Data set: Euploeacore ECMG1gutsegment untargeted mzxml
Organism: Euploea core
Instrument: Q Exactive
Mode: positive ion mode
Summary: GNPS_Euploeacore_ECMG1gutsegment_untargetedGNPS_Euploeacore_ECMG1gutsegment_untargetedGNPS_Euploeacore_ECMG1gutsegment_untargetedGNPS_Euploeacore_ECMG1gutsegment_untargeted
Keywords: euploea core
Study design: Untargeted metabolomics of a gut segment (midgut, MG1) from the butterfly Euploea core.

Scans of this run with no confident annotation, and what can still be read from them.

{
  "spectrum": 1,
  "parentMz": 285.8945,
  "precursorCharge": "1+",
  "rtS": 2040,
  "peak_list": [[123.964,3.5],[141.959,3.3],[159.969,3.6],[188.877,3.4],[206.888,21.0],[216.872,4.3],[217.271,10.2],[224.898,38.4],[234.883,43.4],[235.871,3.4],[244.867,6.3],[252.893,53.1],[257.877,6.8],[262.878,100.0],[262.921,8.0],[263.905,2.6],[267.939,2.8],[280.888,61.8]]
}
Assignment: Likely inorganic or metal-containing ion.

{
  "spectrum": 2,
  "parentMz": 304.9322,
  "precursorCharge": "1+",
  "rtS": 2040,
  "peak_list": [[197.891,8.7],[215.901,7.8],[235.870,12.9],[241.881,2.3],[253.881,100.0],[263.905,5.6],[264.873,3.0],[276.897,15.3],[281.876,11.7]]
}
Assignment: Likely inorganic or metal-containing ion.

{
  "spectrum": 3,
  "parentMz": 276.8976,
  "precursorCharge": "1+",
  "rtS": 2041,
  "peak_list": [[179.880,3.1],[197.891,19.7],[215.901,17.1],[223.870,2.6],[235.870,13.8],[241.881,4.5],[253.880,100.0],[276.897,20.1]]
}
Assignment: Likely inorganic or metal-containing ion.

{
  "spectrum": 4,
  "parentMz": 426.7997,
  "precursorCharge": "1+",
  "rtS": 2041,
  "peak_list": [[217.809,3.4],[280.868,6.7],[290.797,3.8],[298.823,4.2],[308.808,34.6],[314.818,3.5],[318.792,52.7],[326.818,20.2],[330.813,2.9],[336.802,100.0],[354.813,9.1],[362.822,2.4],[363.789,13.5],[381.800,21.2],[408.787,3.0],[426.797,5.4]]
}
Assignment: Likely inorganic or metal-containing ion.

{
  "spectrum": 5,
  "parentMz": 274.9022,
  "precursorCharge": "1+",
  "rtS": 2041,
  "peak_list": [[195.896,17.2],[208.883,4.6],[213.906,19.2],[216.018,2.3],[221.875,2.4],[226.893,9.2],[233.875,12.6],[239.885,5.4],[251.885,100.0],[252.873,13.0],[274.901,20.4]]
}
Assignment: Likely inorganic or metal-containing ion.

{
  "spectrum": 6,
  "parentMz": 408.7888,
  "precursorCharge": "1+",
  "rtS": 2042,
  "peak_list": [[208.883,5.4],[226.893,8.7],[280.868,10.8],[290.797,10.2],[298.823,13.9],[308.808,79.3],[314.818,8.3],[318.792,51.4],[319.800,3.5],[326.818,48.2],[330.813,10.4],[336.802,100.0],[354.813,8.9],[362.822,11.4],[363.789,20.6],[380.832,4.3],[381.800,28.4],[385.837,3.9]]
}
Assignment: Likely inorganic or metal-containing ion.

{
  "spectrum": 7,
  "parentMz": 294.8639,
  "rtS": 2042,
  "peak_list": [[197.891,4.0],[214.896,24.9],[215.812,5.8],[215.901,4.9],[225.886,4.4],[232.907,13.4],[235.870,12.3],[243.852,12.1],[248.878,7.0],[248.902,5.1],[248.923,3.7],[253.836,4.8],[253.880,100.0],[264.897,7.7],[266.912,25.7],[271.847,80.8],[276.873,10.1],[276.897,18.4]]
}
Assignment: Likely inorganic or metal-containing ion.

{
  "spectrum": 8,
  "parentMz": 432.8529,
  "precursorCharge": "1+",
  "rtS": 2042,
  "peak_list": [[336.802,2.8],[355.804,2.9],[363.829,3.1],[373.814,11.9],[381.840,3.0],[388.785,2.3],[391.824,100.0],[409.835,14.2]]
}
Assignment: Likely inorganic or metal-containing ion.

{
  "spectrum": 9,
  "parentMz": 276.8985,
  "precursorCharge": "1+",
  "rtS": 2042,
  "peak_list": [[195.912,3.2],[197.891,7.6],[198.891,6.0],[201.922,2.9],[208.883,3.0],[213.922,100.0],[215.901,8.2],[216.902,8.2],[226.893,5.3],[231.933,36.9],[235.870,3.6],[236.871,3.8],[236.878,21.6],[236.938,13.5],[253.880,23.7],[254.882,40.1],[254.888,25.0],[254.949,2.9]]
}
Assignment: Likely inorganic or metal-containing ion.

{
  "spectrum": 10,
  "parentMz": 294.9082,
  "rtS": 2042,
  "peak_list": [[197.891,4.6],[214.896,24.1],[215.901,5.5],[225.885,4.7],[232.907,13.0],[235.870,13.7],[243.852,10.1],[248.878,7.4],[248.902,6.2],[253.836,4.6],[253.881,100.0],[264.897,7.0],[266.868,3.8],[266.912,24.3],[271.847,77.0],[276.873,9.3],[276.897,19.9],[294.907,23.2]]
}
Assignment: Likely inorganic or metal-containing ion.

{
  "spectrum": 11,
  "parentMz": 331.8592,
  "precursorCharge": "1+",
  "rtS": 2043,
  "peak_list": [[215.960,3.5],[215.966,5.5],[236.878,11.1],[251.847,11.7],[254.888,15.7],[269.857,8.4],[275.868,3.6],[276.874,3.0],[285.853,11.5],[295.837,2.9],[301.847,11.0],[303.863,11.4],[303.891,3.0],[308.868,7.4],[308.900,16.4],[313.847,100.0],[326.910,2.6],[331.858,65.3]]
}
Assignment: Likely inorganic or metal-containing ion.

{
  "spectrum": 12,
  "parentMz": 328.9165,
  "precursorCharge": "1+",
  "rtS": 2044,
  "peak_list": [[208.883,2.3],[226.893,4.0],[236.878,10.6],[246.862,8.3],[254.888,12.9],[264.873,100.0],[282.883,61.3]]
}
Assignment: Likely inorganic or metal-containing ion.

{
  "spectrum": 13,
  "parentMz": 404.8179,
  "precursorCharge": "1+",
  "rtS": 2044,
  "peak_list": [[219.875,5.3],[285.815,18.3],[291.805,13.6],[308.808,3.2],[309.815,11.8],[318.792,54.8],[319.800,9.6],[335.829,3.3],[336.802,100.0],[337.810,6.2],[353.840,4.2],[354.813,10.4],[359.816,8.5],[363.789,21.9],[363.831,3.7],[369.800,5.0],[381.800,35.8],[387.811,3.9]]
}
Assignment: Likely inorganic or metal-containing ion.

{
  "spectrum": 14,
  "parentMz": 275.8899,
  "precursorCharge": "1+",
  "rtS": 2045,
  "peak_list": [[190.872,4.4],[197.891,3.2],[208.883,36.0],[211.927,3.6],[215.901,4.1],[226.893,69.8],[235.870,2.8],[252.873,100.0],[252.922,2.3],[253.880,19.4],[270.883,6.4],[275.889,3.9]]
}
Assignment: Likely inorganic or metal-containing ion.

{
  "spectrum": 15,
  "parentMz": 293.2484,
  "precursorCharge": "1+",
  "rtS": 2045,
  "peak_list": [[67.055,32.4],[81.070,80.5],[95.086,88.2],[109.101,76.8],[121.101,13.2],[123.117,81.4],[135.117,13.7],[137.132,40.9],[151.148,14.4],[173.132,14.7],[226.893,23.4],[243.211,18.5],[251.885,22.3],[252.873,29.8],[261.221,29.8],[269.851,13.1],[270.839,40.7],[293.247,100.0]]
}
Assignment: Ion C19H33O2+, likely [M+H]+ of C19H32O2; structure open.
Peak assignments: 67.055 C5H7+; 81.070 C6H9+; 95.086 C7H11+; 109.101 C8H13+; 121.101 C9H13+; 123.117 C9H15+; 135.117 C10H15+; 137.132 C10H17+; 151.148 C11H19+; 243.211 C18H27+; 261.221 C18H29O+; 293.247 C19H33O2+ precursor

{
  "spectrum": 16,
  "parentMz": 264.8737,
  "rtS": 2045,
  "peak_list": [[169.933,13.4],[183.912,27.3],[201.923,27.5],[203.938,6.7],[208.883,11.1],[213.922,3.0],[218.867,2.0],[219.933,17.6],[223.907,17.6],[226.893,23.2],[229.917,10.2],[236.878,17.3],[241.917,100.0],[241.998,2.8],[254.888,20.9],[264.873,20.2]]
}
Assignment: Likely inorganic or metal-containing ion. A better scan would help confirm this.

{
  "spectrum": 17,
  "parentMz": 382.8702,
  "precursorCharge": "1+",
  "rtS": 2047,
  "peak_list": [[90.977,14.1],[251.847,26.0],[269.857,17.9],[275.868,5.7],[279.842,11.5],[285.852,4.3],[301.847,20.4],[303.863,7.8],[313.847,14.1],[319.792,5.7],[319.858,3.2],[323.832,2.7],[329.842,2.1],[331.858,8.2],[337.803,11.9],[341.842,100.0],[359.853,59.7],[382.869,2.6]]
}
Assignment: Likely inorganic or metal-containing ion.

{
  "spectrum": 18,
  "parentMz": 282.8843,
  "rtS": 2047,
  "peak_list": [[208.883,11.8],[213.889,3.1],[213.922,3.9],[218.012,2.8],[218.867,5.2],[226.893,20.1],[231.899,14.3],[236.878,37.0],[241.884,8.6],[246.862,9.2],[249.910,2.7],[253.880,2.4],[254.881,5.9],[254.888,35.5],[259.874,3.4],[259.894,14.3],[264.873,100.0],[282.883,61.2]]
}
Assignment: Likely inorganic or metal-containing ion.

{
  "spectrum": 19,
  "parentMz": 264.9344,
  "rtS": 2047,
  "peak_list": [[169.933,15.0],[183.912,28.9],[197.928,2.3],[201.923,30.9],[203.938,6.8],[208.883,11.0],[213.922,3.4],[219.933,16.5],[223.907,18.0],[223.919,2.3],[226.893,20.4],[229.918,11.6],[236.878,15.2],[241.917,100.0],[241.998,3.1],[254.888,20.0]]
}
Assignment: Likely inorganic or metal-containing ion.

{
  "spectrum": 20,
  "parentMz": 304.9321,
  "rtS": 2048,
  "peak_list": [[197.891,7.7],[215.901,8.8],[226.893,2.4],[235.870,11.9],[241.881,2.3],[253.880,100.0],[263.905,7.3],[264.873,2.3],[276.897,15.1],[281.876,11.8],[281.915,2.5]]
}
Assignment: Likely inorganic or metal-containing ion.

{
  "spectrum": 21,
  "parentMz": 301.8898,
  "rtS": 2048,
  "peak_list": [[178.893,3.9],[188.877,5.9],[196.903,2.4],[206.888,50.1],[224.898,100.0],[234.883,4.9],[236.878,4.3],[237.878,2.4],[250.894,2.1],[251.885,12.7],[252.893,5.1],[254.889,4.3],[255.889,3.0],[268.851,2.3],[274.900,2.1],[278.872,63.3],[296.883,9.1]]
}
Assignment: Likely inorganic or metal-containing ion.

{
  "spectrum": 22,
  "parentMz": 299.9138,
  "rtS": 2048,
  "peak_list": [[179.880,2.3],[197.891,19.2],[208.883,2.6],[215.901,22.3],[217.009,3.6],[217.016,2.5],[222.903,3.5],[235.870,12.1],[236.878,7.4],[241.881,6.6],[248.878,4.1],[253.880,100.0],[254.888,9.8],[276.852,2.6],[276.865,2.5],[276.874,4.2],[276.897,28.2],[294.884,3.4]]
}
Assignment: Likely inorganic or metal-containing ion.

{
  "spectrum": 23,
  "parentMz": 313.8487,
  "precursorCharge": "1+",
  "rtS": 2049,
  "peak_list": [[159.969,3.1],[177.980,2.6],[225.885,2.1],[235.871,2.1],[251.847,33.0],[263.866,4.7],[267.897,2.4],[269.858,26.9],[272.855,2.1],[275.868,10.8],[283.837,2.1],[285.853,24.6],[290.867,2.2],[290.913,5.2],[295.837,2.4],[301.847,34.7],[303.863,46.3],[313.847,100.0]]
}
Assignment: Likely inorganic or metal-containing ion.

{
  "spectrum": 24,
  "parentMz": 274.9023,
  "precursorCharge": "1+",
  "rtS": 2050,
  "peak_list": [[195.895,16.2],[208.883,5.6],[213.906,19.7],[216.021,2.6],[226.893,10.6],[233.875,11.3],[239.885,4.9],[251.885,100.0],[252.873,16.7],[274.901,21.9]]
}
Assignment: Likely inorganic or metal-containing ion.

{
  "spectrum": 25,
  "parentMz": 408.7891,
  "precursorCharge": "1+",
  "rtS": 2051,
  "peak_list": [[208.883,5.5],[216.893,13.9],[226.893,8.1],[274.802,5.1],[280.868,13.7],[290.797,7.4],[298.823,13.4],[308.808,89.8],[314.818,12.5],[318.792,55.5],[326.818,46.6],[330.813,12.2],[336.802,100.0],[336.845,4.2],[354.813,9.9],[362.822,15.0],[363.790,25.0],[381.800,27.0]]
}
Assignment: Likely inorganic or metal-containing ion.
